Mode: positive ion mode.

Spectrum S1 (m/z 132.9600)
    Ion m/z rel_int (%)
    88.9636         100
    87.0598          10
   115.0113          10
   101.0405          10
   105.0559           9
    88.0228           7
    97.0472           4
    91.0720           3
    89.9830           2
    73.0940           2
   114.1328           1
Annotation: Reads as inorganic or metal-containing ion. A better scan would help confirm this. Confidence 0.78. RT 1.2 min.

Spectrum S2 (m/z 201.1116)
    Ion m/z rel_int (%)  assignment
   129.0697         100 C10H9+ loss of H8O4
   183.1225          98
   111.0799          30 C7H11O+ loss of C3H6O3
   169.0220          20
   147.0535           8
   173.0698           4
   101.1110           4
   155.0305           3
   157.0403           3
   165.1190           3
   153.1794           2
   186.9659           2
Annotation: Tentative composition C10H17O4+. A better scan would help confirm this. Confidence 0.68. RT 1.2 min.

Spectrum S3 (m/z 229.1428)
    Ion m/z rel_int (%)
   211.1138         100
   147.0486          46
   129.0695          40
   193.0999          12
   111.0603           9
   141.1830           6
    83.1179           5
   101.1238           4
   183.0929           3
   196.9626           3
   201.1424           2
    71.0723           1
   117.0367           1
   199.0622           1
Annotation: Tentative composition C12H21O4+. A better scan would help confirm this. Much of the strong signal is not assigned to this ion. RT 1.2 min.

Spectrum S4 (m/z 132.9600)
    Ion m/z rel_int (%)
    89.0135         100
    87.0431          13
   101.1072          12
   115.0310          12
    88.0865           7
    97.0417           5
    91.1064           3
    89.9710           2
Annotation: Reads as inorganic or metal-containing ion. A better scan would help confirm this. Confidence 0.78. RT 1.2 min.

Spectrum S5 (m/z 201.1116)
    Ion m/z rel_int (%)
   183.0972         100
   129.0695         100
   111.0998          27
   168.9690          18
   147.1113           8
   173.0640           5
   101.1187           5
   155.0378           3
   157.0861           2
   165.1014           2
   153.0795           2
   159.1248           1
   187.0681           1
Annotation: Tentative composition C10H17O4+. A better scan would help confirm this. RT 1.2 min.

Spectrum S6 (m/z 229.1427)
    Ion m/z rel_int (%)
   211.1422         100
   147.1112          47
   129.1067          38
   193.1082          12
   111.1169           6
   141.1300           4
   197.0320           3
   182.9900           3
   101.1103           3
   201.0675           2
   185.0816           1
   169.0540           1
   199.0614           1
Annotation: Tentative composition C12H21O4+. A better scan would help confirm this. Much of the strong signal is not assigned to this ion. RT 1.2 min.

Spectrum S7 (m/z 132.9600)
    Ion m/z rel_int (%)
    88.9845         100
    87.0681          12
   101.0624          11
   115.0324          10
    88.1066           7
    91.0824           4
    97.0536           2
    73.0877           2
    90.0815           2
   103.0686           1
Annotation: Reads as inorganic or metal-containing ion. A better scan would help confirm this. Confidence 0.78. RT 1.2 min.

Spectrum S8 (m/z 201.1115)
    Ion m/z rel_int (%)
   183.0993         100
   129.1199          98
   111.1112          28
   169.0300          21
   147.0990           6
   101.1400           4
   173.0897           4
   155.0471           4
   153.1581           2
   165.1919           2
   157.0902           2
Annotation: Tentative composition C10H17O4+. A better scan would help confirm this. Much of the strong signal is not assigned to this ion. RT 1.2 min.

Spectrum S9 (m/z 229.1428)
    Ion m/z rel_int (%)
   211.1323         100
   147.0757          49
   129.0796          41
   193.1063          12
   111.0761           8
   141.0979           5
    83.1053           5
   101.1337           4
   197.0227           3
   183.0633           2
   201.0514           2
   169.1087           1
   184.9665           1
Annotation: Tentative composition C12H21O4+. A better scan would help confirm this. Much of the strong signal is not assigned to this ion. RT 1.2 min.

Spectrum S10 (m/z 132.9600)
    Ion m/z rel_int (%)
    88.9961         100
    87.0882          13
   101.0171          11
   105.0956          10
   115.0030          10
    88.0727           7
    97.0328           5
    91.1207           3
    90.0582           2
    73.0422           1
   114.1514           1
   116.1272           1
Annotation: Reads as inorganic or metal-containing ion. A better scan would help confirm this. Confidence 0.78. RT 1.2 min.

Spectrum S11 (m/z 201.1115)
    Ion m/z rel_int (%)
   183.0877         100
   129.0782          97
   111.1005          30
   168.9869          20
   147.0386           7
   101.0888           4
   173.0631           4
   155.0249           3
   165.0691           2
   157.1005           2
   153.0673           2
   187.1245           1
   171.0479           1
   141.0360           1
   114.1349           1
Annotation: Tentative composition C10H17O4+. A better scan would help confirm this. Much of the strong signal is not assigned to this ion. RT 1.2 min.

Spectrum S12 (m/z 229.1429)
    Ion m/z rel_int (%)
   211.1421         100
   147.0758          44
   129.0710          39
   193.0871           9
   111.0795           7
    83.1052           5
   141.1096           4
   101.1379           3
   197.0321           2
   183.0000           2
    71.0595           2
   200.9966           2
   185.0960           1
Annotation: Tentative composition C12H21O4+. A better scan would help confirm this. Much of the strong signal is not assigned to this ion. RT 1.2 min.

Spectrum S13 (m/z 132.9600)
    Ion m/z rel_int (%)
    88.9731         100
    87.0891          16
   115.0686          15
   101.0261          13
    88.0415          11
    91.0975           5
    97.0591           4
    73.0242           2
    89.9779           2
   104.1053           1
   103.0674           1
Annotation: Reads as inorganic or metal-containing ion. A better scan would help confirm this. Confidence 0.78. RT 1.3 min.

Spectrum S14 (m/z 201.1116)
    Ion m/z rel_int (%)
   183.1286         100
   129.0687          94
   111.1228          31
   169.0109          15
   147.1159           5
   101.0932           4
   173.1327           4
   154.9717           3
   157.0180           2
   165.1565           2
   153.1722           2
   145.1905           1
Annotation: Tentative composition C10H17O4+. A better scan would help confirm this. Much of the strong signal is not assigned to this ion. RT 1.3 min.

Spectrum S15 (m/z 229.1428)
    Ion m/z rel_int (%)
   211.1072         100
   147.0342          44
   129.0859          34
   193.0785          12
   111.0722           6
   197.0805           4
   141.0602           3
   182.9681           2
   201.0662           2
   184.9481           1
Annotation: Tentative composition C12H21O4+. A better scan would help confirm this. Much of the strong signal is not assigned to this ion. RT 1.3 min.

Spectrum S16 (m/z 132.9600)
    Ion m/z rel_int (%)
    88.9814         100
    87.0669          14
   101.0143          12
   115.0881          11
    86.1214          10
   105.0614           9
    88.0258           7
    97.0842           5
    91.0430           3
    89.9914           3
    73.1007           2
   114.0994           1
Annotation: Reads as inorganic or metal-containing ion. A better scan would help confirm this. Confidence 0.78. RT 1.3 min.

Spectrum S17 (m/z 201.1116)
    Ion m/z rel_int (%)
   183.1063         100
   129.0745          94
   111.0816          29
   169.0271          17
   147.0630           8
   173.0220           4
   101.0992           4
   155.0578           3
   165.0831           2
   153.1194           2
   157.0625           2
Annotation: Tentative composition C10H17O4+. A better scan would help confirm this. Much of the strong signal is not assigned to this ion. RT 1.3 min.

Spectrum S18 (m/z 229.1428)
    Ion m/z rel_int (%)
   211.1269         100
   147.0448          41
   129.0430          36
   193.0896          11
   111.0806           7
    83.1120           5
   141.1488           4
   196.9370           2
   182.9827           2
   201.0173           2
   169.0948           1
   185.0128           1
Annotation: Tentative composition C12H21O4+. A better scan would help confirm this. Much of the strong signal is not assigned to this ion. RT 1.3 min.

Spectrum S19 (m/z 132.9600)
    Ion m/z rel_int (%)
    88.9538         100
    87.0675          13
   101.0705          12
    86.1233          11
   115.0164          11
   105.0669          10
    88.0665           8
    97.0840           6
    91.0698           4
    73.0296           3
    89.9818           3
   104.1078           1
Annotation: Reads as inorganic or metal-containing ion. A better scan would help confirm this. Confidence 0.78. RT 1.3 min.

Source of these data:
Organism or sample type: Homo sapiens
Acquired on: LTQ Orbitrap Velos (Thermo Scientific)
Material: maternal plasma
Dataset: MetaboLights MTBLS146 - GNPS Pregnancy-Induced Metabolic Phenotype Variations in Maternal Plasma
